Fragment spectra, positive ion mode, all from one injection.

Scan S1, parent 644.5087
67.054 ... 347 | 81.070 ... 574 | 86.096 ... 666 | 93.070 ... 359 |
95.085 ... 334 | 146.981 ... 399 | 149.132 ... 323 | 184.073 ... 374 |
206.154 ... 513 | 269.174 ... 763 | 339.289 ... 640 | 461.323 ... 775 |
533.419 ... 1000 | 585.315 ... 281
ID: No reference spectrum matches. Formula: undetermined. Small ions: 149.132 C11H17+, 95.085 C7H11+, 93.070 C7H9+, 86.096 C5H12N+, 81.070 C6H9+, 67.054 C5H7+. Energy setting: 27.5.

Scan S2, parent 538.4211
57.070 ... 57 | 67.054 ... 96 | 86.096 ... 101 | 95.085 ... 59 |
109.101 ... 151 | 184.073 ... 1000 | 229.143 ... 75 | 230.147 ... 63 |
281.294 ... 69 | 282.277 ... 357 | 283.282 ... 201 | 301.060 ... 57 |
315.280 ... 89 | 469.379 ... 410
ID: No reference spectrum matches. Formula: undetermined. Small ions: 109.101 C8H13+, 95.085 C7H11+, 86.096 C5H12N+, 67.054 C5H7+, 57.070 C4H9+. Energy setting: 27.5.

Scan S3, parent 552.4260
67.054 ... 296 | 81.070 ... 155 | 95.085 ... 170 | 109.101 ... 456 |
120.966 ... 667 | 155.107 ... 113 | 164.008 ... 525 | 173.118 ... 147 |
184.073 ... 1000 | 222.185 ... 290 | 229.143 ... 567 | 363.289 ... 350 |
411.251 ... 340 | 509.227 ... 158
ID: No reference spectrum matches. Formula: undetermined. Small ions: 155.107 C9H15O2+, 109.101 C8H13+, 95.085 C7H11+, 81.070 C6H9+, 67.054 C5H7+. Energy setting: 27.5.

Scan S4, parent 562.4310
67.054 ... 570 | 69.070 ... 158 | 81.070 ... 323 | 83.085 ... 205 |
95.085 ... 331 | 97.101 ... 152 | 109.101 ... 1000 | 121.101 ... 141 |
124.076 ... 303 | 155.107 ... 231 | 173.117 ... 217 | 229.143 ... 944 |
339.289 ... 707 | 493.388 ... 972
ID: Tentative composition C30H60NO8+. Confidence 0.88. Energy setting: 27.5.
Assigned peaks: 67.054: C5H7+ | 69.070: C5H9+ | 81.070: C6H9+ | 83.085: C6H11+ | 95.085: C7H11+ | 97.101: C7H13+ | 109.101: C8H13+ | 155.107: C9H15O2+ | 173.117: C9H17O3+ | 229.143: C12H21O4+ | 339.289: C21H39O3+

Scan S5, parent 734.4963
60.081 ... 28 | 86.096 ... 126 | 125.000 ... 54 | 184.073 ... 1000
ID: Likely the lipid PS 32:1 (C38H72NO10P, [M+H]+). Confidence 0.89. Energy setting: 27.5.
Assigned peaks: 86.096: C5H12N+ | 125.000: C2H6O4P+

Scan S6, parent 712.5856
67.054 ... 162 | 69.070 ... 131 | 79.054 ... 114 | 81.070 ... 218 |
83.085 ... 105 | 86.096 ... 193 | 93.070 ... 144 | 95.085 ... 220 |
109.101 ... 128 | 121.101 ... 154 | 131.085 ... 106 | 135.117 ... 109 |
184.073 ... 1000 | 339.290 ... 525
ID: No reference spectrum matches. Formula: undetermined. Small ions: 135.117 C10H15+, 131.085 C10H11+, 109.101 C8H13+, 95.085 C7H11+, 93.070 C7H9+, 86.096 C5H12N+, 83.085 C6H11+, 81.070 C6H9+, 79.054 C6H7+, 69.070 C5H9+, 67.054 C5H7+. Energy setting: 27.5.

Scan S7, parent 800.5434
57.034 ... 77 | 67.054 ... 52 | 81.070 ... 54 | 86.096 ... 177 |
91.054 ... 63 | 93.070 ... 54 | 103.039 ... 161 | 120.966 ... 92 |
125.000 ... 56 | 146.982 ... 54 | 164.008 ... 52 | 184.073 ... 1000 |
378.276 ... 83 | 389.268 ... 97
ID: Tentative composition C43H79NO10P+. Likely class: Glycerophospholipids. Confidence 0.74. Energy setting: 27.5.
Assigned peaks: 57.034: C3H5O+ | 67.054: C5H7+ | 81.070: C6H9+ | 86.096: C5H12N+ | 91.054: C7H7+ | 93.070: C7H9+ | 103.039: C4H7O3+ | 125.000: C2H6O4P+ | 378.276: C19H41NO4P+ | 389.268: C24H37O4+

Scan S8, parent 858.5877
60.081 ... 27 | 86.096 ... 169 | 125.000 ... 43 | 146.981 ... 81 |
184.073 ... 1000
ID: Tentative composition C46H85NO11P+. Confidence 0.80. Energy setting: 27.5.
Assigned peaks: 86.096: C5H12N+ | 125.000: C2H6O4P+

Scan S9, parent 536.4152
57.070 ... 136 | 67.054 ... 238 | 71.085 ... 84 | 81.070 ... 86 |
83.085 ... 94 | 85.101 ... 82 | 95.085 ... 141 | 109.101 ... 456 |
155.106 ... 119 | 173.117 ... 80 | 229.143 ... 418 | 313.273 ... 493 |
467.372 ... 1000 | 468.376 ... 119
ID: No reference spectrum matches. Candidate ion formulas, none certain: C28H58NO8+ (90% of fragment height). If right, neutral C28H54O8, [M+NH4]+. Assuming C28H58NO8+: peaks explained: 313.273 C19H37O3+, 229.143 C12H21O4+, 173.117 C9H17O3+, 155.106 C9H15O2+, 109.101 C8H13+, 95.085 C7H11+, 85.101 C6H13+, 83.085 C6H11+, 81.070 C6H9+, 71.085 C5H11+, 67.054 C5H7+, 57.070 C4H9+. Energy setting: 27.5.

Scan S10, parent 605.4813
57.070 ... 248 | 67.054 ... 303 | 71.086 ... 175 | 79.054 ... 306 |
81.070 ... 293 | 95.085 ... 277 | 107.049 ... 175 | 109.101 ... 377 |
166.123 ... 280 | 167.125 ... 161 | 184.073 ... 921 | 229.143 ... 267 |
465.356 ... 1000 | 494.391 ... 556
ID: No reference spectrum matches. Formula: undetermined. Small ions: 166.123 C10H16NO+, 109.101 C8H13+, 107.049 C7H7O+, 95.085 C7H11+, 81.070 C6H9+, 79.054 C6H7+, 71.086 C5H11+, 67.054 C5H7+, 57.070 C4H9+. Energy setting: 27.5.

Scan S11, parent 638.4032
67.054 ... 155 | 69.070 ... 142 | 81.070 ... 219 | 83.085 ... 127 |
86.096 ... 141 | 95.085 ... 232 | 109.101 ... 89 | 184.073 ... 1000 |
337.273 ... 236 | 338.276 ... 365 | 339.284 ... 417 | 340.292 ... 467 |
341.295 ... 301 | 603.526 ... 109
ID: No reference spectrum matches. Formula: undetermined. Small ions: 109.101 C8H13+, 95.085 C7H11+, 86.096 C5H12N+, 83.085 C6H11+, 81.070 C6H9+, 69.070 C5H9+, 67.054 C5H7+. Energy setting: 27.5.

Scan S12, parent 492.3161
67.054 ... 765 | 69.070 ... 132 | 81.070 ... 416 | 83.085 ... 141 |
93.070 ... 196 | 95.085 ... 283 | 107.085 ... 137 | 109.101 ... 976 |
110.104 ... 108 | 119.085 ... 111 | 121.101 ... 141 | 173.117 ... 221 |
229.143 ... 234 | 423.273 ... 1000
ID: C24H46NO9+; most likely C24H42O9 as [M+NH4]+. No structure assigned. Confidence 0.85. Energy setting: 27.5.
Assigned peaks: 67.054: C5H7+ | 69.070: C5H9+ | 81.070: C6H9+ | 83.085: C6H11+ | 93.070: C7H9+ | 95.085: C7H11+ | 107.085: C8H11+ | 109.101: C8H13+ | 119.085: C9H11+ | 173.117: C9H17O3+ | 229.143: C12H21O4+

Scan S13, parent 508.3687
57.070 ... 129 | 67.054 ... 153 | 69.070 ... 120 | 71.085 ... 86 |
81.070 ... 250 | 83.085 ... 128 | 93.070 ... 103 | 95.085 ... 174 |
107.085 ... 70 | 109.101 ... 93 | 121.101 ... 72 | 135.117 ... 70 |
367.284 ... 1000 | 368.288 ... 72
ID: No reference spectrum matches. Formula: undetermined. Small ions: 135.117 C10H15+, 109.101 C8H13+, 107.085 C8H11+, 95.085 C7H11+, 93.070 C7H9+, 83.085 C6H11+, 81.070 C6H9+, 71.085 C5H11+, 69.070 C5H9+, 67.054 C5H7+, 57.070 C4H9+. Energy setting: 27.5.

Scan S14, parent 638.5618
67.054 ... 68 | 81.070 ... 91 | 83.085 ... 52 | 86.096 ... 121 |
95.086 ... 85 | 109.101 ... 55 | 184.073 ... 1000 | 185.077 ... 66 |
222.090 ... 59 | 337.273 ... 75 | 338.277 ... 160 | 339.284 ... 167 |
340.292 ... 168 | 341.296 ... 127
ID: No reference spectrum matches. Formula: undetermined. Small ions: 109.101 C8H13+, 95.086 C7H11+, 86.096 C5H12N+, 83.085 C6H11+, 81.070 C6H9+, 67.054 C5H7+. Energy setting: 27.5.

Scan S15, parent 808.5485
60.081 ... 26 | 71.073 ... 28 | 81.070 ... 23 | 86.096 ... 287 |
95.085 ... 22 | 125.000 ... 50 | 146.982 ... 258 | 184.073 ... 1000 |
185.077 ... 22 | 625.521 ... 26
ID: Tentative composition C45H79NO9P+. Energy setting: 27.5.
Assigned peaks: 86.096: C5H12N+ | 125.000: C2H6O4P+
